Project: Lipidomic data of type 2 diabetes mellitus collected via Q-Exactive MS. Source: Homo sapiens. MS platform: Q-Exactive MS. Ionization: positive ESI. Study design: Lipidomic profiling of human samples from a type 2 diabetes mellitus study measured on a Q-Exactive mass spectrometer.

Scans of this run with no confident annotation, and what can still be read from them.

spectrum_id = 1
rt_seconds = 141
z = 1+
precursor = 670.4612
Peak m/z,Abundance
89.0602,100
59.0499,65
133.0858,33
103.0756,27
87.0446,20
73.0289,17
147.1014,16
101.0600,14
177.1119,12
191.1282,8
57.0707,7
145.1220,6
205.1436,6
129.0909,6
Small ions: 133.0858 C6H13O3+, 129.0909 C7H13O2+, 103.0756 C5H11O2+, 101.0600 C5H9O2+, 89.0602 C4H9O2+, 87.0446 C4H7O2+, 73.0289 C3H5O2+. Commonly read as 133.0858 (polyethylene glycol unit), 89.0602 (polyethylene glycol unit), though other structures fit.

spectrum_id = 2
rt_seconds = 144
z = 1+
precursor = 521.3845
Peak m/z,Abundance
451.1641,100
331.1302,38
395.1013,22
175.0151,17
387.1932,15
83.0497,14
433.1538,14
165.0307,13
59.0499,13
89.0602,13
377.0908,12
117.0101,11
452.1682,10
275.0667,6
Small ions: 89.0602 C4H9O2+, 83.0497 C5H7O+.

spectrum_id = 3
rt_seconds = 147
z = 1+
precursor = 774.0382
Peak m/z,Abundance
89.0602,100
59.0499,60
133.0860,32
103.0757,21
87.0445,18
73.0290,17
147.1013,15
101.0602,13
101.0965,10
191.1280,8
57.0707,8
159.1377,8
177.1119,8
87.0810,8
Small ions: 133.0860 C6H13O3+, 103.0757 C5H11O2+, 101.0965 C6H13O+, 101.0602 C5H9O2+, 89.0602 C4H9O2+, 87.0810 C5H11O+, 87.0445 C4H7O2+, 73.0290 C3H5O2+. Commonly read as 133.0860 (polyethylene glycol unit), 89.0602 (polyethylene glycol unit), though other structures fit.

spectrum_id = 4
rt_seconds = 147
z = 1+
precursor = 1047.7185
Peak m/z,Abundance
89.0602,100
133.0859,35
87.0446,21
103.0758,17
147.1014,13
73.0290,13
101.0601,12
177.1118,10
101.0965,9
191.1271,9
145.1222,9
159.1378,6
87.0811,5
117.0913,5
Small ions: 145.1222 C8H17O2+, 133.0859 C6H13O3+, 103.0758 C5H11O2+, 101.0965 C6H13O+, 101.0601 C5H9O2+, 89.0602 C4H9O2+, 87.0446 C4H7O2+, 73.0290 C3H5O2+. Commonly read as 133.0859 (polyethylene glycol unit), 89.0602 (polyethylene glycol unit), though other structures fit.

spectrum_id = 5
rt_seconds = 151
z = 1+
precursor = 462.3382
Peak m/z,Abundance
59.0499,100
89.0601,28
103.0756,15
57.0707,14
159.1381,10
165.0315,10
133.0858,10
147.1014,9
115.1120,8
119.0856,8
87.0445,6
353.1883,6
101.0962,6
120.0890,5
Small ions: 159.1381 C9H19O2+, 133.0858 C6H13O3+, 119.0856 C9H11+, 115.1120 C7H15O+, 103.0756 C5H11O2+, 101.0962 C6H13O+, 89.0601 C4H9O2+, 87.0445 C4H7O2+. Commonly read as 89.0601 (polyethylene glycol unit), though other structures fit.

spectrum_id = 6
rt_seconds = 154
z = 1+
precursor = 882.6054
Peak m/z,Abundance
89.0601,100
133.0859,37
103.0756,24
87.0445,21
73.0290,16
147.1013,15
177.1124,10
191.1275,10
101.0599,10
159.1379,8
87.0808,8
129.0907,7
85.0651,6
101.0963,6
Small ions: 159.1379 C9H19O2+, 133.0859 C6H13O3+, 103.0756 C5H11O2+, 101.0599 C5H9O2+, 89.0601 C4H9O2+, 87.0808 C5H11O+, 87.0445 C4H7O2+, 73.0290 C3H5O2+. Commonly read as 133.0859 (polyethylene glycol unit), 89.0601 (polyethylene glycol unit), though other structures fit.

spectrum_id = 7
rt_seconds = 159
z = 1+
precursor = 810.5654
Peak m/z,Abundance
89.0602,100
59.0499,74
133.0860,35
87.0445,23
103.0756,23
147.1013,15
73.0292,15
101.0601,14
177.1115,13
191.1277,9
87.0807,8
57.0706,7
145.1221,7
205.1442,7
Small ions: 133.0860 C6H13O3+, 103.0756 C5H11O2+, 101.0601 C5H9O2+, 89.0602 C4H9O2+, 87.0807 C5H11O+, 87.0445 C4H7O2+. Commonly read as 133.0860 (polyethylene glycol unit), 89.0602 (polyethylene glycol unit), though other structures fit.

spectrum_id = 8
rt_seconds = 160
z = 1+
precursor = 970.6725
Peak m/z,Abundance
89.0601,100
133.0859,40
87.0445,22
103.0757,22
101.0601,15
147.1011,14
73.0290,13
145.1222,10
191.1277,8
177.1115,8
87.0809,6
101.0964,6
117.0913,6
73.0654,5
Small ions: 145.1222 C8H17O2+, 133.0859 C6H13O3+, 103.0757 C5H11O2+, 101.0601 C5H9O2+, 89.0601 C4H9O2+, 87.0809 C5H11O+, 87.0445 C4H7O2+, 73.0290 C3H5O2+. Commonly read as 133.0859 (polyethylene glycol unit), 89.0601 (polyethylene glycol unit), though other structures fit.

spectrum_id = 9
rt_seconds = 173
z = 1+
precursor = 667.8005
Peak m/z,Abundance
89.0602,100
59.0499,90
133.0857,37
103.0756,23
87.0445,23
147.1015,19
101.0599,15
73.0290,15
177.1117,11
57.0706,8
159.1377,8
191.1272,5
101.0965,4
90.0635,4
Small ions: 147.1015 C7H15O3+, 103.0756 C5H11O2+, 101.0599 C5H9O2+, 89.0602 C4H9O2+, 87.0445 C4H7O2+, 73.0290 C3H5O2+. Commonly read as 89.0602 (polyethylene glycol unit), though other structures fit.

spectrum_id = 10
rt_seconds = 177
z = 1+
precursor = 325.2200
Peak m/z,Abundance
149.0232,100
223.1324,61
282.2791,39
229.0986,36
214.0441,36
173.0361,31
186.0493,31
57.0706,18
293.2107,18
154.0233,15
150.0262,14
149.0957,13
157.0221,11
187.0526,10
Tentative composition C18H30NO4+. The selected precursor is its M+1 isotope peak.

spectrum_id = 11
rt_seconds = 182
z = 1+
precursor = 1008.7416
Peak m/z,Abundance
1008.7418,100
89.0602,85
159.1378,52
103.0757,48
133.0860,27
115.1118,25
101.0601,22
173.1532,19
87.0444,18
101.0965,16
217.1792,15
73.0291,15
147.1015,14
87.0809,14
Small ions: 133.0860 C6H13O3+, 115.1118 C7H15O+, 103.0757 C5H11O2+, 101.0965 C6H13O+, 101.0601 C5H9O2+, 89.0602 C4H9O2+, 87.0444 C4H7O2+, 73.0291 C3H5O2+. Commonly read as 133.0860 (polyethylene glycol unit), 89.0602 (polyethylene glycol unit), though other structures fit.

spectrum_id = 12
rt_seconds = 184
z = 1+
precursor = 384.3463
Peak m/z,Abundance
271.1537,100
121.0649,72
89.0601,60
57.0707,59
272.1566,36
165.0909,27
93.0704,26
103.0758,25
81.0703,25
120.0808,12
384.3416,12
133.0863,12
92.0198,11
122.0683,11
Small ions: 133.0863 C6H13O3+, 121.0649 C8H9O+, 120.0808 C8H10N+, 103.0758 C5H11O2+, 93.0704 C7H9+, 89.0601 C4H9O2+, 81.0703 C6H9+. Commonly read as 89.0601 (polyethylene glycol unit), though other structures fit.

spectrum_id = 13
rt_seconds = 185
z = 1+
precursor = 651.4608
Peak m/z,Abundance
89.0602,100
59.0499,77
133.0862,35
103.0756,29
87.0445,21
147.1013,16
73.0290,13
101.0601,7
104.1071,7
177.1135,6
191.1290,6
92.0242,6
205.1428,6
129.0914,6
Small ions: 133.0862 C6H13O3+, 104.1071 C5H14NO+, 103.0756 C5H11O2+, 101.0601 C5H9O2+, 92.0242 C4H2N3+, 89.0602 C4H9O2+, 87.0445 C4H7O2+, 73.0290 C3H5O2+. Commonly read as 133.0862 (polyethylene glycol unit), 89.0602 (polyethylene glycol unit), though other structures fit.

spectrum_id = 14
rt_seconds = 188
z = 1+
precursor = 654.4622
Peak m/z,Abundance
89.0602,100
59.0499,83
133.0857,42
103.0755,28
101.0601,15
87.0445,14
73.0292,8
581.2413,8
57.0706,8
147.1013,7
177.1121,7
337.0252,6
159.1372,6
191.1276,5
Small ions: 103.0755 C5H11O2+, 101.0601 C5H9O2+, 89.0602 C4H9O2+, 87.0445 C4H7O2+. Commonly read as 89.0602 (polyethylene glycol unit), though other structures fit.

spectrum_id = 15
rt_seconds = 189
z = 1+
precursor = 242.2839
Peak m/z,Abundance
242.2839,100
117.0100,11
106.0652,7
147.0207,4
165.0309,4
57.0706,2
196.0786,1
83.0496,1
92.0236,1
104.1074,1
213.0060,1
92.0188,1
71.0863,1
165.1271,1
Unassigned.

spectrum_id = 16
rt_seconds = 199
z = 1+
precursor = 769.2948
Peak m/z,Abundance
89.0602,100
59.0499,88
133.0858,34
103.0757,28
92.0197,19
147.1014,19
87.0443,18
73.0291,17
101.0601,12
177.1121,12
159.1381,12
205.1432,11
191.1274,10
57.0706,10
Small ions: 159.1381 C9H19O2+, 133.0858 C6H13O3+, 103.0757 C5H11O2+, 101.0601 C5H9O2+, 89.0602 C4H9O2+, 87.0443 C4H7O2+, 73.0291 C3H5O2+. Commonly read as 133.0858 (polyethylene glycol unit), 89.0602 (polyethylene glycol unit), though other structures fit.

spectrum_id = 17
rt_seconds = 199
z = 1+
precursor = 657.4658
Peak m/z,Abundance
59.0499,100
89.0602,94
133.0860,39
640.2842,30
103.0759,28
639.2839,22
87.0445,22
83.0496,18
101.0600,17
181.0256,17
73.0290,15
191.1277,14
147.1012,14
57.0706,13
Small ions: 133.0860 C6H13O3+, 103.0759 C5H11O2+, 101.0600 C5H9O2+, 89.0602 C4H9O2+, 87.0445 C4H7O2+, 83.0496 C5H7O+, 73.0290 C3H5O2+. Commonly read as 133.0860 (polyethylene glycol unit), 89.0602 (polyethylene glycol unit), though other structures fit.

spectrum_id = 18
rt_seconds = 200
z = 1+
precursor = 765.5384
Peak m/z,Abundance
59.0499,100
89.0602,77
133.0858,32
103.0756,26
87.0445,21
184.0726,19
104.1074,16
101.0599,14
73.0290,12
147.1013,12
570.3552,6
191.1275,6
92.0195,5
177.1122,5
Small ions: 133.0858 C6H13O3+, 104.1074 C5H14NO+, 103.0756 C5H11O2+, 101.0599 C5H9O2+, 89.0602 C4H9O2+, 87.0445 C4H7O2+, 73.0290 C3H5O2+. Commonly read as 133.0858 (polyethylene glycol unit), 104.1074 (choline), 89.0602 (polyethylene glycol unit), though other structures fit.

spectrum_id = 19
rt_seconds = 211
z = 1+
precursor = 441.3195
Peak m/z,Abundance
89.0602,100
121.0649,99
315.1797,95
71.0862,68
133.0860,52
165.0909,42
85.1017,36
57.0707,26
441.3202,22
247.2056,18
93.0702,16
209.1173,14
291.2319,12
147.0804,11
Fragment formulas: 165.0909 C10H13O2+, 121.0649 C8H9O+, 71.0862 C5H11+. Tentatively CCCCCCC(C)(C)c1ccc(OCCOCCOCCOCCOCCO)cc1 or a related isomer (C25H44O6, [M+H]+). Class: Benzene and substituted derivatives. Confidence 0.51.
Chance of each structure for C25H44O6 [M+H]+: CCCCCCC(C)(C)c1ccc(OCCOCCOCCOCCOCCO)cc1, p=19%; CCCCCCCCCc1ccc(OCCOCCOCCOCCOCCO)cc1, p=13%; not listed, p=68%

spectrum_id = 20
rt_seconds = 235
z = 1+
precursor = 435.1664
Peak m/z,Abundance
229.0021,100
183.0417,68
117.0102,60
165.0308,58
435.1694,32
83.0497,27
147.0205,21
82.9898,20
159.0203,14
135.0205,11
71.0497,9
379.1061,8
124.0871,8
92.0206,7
Small ions: 124.0871 C6H10N3+, 83.0497 C5H7O+, 71.0497 C4H7O+.

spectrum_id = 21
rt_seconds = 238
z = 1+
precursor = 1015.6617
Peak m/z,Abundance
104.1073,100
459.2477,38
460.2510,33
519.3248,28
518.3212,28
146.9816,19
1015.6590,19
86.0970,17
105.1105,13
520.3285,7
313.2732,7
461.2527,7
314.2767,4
Tentative composition C48H100N2NaO14P2+. The selected precursor is its M+2 isotope peak. Confidence 0.55.

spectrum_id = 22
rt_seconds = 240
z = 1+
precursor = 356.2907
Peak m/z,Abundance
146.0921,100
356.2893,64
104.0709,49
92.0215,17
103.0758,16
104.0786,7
Small ions: 104.0709 C4H10NO2+, 103.0758 C5H11O2+.

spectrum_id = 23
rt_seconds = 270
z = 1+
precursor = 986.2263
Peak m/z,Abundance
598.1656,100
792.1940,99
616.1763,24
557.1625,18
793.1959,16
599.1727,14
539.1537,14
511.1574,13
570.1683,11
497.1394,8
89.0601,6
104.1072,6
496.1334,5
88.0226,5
Small ions: 104.1072 C5H14NO+, 89.0601 C4H9O2+.

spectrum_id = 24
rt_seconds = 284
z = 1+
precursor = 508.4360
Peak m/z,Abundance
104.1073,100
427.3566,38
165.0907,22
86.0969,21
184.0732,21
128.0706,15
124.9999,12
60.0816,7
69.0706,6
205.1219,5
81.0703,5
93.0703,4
Tentative composition C31H58NO4+. Confidence 0.55.

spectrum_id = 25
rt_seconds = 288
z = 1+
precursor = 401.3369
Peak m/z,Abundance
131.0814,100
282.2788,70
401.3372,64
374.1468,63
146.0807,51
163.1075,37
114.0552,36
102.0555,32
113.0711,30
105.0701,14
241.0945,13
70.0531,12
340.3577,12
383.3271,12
Losses from the precursor: H2O to 383.3271. Tentative composition C22H45N2O4+. Confidence 0.61.
Chance of each structure for C22H44N2O4 [M+H]+: CCCCCCCCCCCCCCCC(=O)NCCN(CCO)CC(=O)O, p=34%; CCCCCCCCCCCCCCCC(=O)NCCN(CC(=O)O)C(C)O, p=5%; not listed, p=61%

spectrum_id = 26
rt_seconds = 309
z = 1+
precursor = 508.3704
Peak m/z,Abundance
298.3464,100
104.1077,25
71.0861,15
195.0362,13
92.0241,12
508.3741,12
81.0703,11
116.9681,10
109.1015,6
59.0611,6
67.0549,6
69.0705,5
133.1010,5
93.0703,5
Small ions: 109.1015 C8H13+, 104.1077 C5H14NO+, 92.0241 C4H2N3+, 81.0703 C6H9+, 71.0861 C5H11+, 69.0705 C5H9+, 67.0549 C5H7+. Commonly read as 104.1077 (choline), though other structures fit.

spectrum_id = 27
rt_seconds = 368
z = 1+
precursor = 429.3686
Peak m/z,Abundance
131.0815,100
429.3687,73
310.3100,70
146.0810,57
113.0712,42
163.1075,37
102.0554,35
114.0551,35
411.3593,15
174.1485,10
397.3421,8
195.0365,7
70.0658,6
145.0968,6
Losses from the precursor: H2O to 411.3593. Tentative composition C24H49N2O4+. Confidence 0.80.

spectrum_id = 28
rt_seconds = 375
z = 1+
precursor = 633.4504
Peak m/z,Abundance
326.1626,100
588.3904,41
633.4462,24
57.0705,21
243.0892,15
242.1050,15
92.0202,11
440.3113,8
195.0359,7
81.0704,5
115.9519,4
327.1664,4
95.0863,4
Small ions: 81.0704 C6H9+, 57.0705 C4H9+.

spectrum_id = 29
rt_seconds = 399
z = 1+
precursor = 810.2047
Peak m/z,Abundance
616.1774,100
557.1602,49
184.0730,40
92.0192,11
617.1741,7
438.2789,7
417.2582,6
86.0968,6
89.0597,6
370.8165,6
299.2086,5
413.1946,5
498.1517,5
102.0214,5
Small ions: 89.0597 C4H9O2+, 86.0968 C5H12N+.
